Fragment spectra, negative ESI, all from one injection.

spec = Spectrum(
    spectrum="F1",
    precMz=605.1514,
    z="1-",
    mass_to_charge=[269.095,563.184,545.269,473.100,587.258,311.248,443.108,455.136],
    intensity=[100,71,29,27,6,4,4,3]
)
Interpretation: Tentative composition C28H29O15-. A better scan would help confirm this. Much of the strong signal is not assigned to this ion. Observed at 5756 s. Collision energy 35.

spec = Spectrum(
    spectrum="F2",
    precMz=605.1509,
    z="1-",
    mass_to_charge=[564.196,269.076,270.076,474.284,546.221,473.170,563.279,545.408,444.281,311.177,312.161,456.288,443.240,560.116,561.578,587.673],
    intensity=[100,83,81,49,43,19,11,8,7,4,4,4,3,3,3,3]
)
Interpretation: Tentative composition C28H29O15-. A better scan would help confirm this. Much of the strong signal is not assigned to this ion. Observed at 5748 s. Collision energy 35.

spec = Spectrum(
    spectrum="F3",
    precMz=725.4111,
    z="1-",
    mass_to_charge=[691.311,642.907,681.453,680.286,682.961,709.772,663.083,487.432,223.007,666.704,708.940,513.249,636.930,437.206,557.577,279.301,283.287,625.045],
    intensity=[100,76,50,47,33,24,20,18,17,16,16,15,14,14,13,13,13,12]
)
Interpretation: Tentative composition C38H61O13-. Much of the strong signal is not assigned to this ion. Observed at 5752 s. Collision energy 35.

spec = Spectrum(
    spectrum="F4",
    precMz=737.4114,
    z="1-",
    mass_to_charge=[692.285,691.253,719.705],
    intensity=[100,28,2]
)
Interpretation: Tentative composition C39H61O13-. This ion alone may not settle the call. Much of the strong signal is not assigned to this ion. Observed at 5742 s. Collision energy 35.

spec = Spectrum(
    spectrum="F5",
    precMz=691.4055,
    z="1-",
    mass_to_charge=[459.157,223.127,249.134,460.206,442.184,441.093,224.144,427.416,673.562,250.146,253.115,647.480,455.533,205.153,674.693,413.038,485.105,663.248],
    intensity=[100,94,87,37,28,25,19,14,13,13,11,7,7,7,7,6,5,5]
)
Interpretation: Tentative composition C38H59O11-. A better scan would help confirm this. Much of the strong signal is not assigned to this ion. Observed at 5750 s. Collision energy 35.

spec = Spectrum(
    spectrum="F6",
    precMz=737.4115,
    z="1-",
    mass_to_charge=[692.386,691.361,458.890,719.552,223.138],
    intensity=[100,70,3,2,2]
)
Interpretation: Tentative composition C39H61O13-. This ion alone may not settle the call. Much of the strong signal is not assigned to this ion. Observed at 5744 s. Collision energy 35.

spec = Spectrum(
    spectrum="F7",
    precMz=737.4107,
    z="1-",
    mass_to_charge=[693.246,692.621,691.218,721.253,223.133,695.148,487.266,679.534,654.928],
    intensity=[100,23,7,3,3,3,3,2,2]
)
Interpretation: Tentative composition C39H61O13-. This ion alone may not settle the call. Much of the strong signal is not assigned to this ion. Observed at 5752 s. Collision energy 35.

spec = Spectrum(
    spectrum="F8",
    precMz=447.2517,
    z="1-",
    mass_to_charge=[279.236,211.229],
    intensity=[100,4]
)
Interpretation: Tentative composition C22H40O7P-. A better scan would help confirm this. Observed at 5756 s. Collision energy 35.

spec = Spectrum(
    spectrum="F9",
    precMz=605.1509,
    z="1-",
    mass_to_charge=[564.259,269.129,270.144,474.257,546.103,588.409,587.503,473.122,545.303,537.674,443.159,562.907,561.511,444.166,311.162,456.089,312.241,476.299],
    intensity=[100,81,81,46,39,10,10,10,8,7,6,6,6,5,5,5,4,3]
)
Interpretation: Tentative composition C28H29O15-. A better scan would help confirm this. Much of the strong signal is not assigned to this ion. Observed at 5751 s. Collision energy 35.

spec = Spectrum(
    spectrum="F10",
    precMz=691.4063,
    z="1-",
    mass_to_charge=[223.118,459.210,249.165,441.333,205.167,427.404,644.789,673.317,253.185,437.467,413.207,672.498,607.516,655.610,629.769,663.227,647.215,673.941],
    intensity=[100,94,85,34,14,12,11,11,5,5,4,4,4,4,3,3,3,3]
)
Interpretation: Tentative composition C38H59O11-. A better scan would help confirm this. Observed at 5745 s. Collision energy 35.

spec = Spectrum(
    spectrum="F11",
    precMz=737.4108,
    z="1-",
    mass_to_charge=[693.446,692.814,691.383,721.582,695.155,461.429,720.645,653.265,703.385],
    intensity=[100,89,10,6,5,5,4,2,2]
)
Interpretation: Tentative composition C39H61O13-. This ion alone may not settle the call. Much of the strong signal is not assigned to this ion. Observed at 5748 s. Collision energy 35.

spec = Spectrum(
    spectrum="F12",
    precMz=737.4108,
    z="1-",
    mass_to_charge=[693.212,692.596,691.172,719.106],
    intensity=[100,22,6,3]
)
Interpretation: Tentative composition C39H61O13-. This ion alone may not settle the call. Much of the strong signal is not assigned to this ion. Observed at 5749 s. Collision energy 35.

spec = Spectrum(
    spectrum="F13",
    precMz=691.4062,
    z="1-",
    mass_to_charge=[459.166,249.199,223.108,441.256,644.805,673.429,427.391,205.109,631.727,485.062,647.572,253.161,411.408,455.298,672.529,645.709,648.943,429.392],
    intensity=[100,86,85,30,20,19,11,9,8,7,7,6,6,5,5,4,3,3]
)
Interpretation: Tentative composition C38H59O11-. A better scan would help confirm this. Much of the strong signal is not assigned to this ion. Observed at 5742 s. Collision energy 35.

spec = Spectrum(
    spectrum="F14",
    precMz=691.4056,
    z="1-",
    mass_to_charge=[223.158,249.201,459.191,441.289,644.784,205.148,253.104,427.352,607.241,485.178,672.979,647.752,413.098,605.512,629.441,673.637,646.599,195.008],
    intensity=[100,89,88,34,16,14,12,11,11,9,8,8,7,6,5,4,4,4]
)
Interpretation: Tentative composition C38H59O11-. A better scan would help confirm this. Much of the strong signal is not assigned to this ion. Observed at 5747 s. Collision energy 35.

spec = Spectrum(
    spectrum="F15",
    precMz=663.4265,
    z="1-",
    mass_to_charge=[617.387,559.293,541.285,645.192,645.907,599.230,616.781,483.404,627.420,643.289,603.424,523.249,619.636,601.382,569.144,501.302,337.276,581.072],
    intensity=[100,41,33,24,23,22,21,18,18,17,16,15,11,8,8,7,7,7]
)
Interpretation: Tentative composition C41H59O7-. Much of the strong signal is not assigned to this ion. Observed at 5756 s. Collision energy 35.

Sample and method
Listed for the study as a whole: Petroselinum crispum, blank sample
Mass spectrometer: LTQ-FT (Thermo Fisher Scientific)
This injection: cultivar: Paramount; tissue: shoot; treatment: greenhouse grown; organism: Petroselinum crispum
Study: LC-MS analysis of parsley
